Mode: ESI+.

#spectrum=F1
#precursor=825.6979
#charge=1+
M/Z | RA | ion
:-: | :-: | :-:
57.070 | 65 | C4H9+
67.055 | 49 | C5H7+
69.070 | 56 | C5H9+
71.086 | 73 | C5H11+
81.070 | 67 | C6H9+
83.086 | 56 | C6H11+
95.086 | 100 | C7H11+
97.101 | 48 | C7H13+
109.102 | 55 | C8H13+
825.695 | 38 | precursor
END
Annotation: Ion formula probably C51H94NaO6+. Retention 7.5 min.

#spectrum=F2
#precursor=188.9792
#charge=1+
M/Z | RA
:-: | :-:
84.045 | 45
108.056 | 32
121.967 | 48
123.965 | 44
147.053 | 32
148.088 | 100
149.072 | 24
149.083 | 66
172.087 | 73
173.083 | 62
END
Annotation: Unassigned. Retention 7.6 min.

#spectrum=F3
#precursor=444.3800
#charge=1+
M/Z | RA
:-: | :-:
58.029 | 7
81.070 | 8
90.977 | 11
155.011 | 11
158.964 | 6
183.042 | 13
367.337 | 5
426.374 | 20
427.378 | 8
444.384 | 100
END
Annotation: Low-mass fragments fit 81.070 C6H9+, 58.029 C2H4NO+. Retention 7.6 min.

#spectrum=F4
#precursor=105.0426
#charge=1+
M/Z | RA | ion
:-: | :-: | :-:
58.066 | 6 | 
60.045 | 3 | 
60.081 | 47 | 
64.016 | 100 | C2H3NNa+ loss of C2H3N
65.020 | 3 | 
66.034 | 8 | C4H4N+ loss of H2NNa
86.097 | 2 | 
END
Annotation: Ion formula probably C4H6N2Na+. Another ion of the same compound would help confirm this. Retention 7.6 min.

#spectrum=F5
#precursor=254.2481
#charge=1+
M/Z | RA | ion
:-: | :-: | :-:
55.055 | 10 | C4H7+
57.070 | 15 | C4H9+
60.045 | 24 | C2H6NO+
69.070 | 29 | C5H9+
83.086 | 29 | C6H11+
97.101 | 16 | C7H13+
111.117 | 12 | C8H15+
118.972 | 7 | 
212.238 | 39 | C14H30N+ loss of C2H2O
254.248 | 100 | precursor
END
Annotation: C16H32NO+; most likely C16H31NO as [M+H]+. No structure assigned. Retention 7.6 min.

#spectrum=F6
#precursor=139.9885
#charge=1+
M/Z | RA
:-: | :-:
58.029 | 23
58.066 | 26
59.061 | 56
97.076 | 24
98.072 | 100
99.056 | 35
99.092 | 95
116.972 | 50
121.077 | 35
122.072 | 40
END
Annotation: No confident match or formula. Retention 7.4 min.

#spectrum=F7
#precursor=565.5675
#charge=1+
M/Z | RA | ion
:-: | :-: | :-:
281.296 | 31 | C18H37N2+
282.280 | 100 | C18H36NO+
283.283 | 20 | 
299.306 | 22 | C18H39N2O+
309.327 | 26 | C20H41N2+
310.311 | 92 | C20H40NO+
311.314 | 21 | 
327.337 | 19 | C20H43N2O+
328.341 | 5 | 
565.568 | 7 | precursor
END
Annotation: Likely N-[2-(hexadecanoylamino)ethyl]octadecanamide, CCCCCCCCCCCCCCCCCC(=O)NCCNC(=O)CCCCCCCCCCCCCCC or a close isomer (C36H72N2O2, [M+H]+). Class: Fatty Acyls. Retention 7.5 min.
Structure candidates for C36H72N2O2 [M+H]+, most likely first: 0.73 N-[2-(hexadecanoylamino)ethyl]octadecanamide, CCCCCCCCCCCCCCCCCC(=O)NCCNC(=O)CCCCCCCCCCCCCCC; 0.27 none of these

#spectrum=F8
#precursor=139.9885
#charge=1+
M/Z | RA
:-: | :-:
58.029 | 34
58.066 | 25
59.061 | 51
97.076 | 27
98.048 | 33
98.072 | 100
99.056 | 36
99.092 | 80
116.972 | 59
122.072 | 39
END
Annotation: Not annotated. Retention 7.6 min.

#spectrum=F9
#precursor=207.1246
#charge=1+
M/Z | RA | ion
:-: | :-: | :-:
115.965 | 100 | 
124.087 | 38 | C6H10N3+ loss of C4H5NO
133.975 | 41 | 
148.087 | 30 | C8H10N3+ loss of C2H5NO
149.071 | 55 | C8H9N2O+ loss of C2H6N2
165.114 | 90 | C8H13N4+ loss of C2H2O
166.098 | 77 | C8H12N3O+ loss of C2H3N
167.093 | 32 | C7H11N4O+ loss of C3H4
190.098 | 40 | C10H12N3O+ loss of NH3
207.125 | 69 | precursor
END
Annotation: The ion is C10H15N4O+. Another ion of the same compound would help confirm this. Retention 7.5 min.

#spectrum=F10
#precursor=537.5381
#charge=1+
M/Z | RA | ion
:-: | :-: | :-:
61.077 | 1 | 
264.269 | 7 | C18H34N+
281.296 | 30 | C18H37N2+
282.280 | 100 | C18H36NO+
283.283 | 21 | 
299.306 | 22 | C18H39N2O+
300.310 | 5 | 
537.538 | 4 | precursor
END
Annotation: Tentatively N-[2-(hexadecanoylamino)ethyl]hexadecanamide, CCCCCCCCCCCCCCCC(=O)NCCNC(=O)CCCCCCCCCCCCCCC or a related isomer (C34H68N2O2, [M+H]+). Class: Fatty Acyls. Retention 7.5 min.
Structure candidates for C34H68N2O2 [M+H]+, most likely first: 0.68 N-[2-(hexadecanoylamino)ethyl]hexadecanamide, CCCCCCCCCCCCCCCC(=O)NCCNC(=O)CCCCCCCCCCCCCCC; 0.32 none of these

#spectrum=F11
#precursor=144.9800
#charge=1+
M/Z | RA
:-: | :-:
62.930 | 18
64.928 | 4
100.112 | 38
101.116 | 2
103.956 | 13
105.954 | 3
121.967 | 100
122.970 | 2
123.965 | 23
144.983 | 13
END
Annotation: Reads as inorganic or metal-containing ion. A better scan would help confirm this. Retention 7.7 min.

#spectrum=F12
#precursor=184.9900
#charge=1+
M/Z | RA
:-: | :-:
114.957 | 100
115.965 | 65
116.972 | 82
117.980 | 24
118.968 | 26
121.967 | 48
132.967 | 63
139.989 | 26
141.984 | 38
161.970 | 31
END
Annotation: Reads as inorganic or metal-containing ion. Retention 7.6 min.

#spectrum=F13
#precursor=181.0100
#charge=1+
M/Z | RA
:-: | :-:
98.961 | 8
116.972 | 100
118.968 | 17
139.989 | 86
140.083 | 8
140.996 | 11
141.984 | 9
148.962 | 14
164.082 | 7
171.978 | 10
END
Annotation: Unassigned. Retention 7.7 min.

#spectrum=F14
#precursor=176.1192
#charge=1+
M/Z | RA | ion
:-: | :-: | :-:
134.072 | 9 | C7H8N3+ loss of C3H6
135.067 | 10 | 
135.092 | 16 | C8H11N2+ loss of C2H3N
136.049 | 32 | 
136.062 | 7 | 
136.088 | 25 | C7H10N3+ loss of C3H4
137.095 | 7 | C7H11N3+•
159.067 | 8 | 
160.087 | 6 | C9H10N3+ loss of CH4
176.119 | 100 | precursor
END
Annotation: Ion formula probably C10H14N3+. A better scan would help confirm this. Retention 7.4 min.

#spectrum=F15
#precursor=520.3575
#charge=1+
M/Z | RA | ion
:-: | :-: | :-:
57.070 | 18 | C4H9+
90.977 | 11 | 
251.047 | 49 | C12H12O4P+
264.269 | 29 | C18H34N+
307.110 | 67 | C16H20O4P+
363.173 | 100 | C20H28O4P+
364.177 | 20 | 
419.235 | 40 | C24H36O4P+
420.239 | 12 | 
475.298 | 14 | C28H44O4P+ loss of C2H7N
END
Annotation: Ion formula probably C30H51NO4P+. Retention 7.5 min.

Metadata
Source: Mus musculus
MS platform: Q Exactive
Study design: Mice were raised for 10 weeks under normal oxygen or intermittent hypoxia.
Material: pulmonary artery
Dataset: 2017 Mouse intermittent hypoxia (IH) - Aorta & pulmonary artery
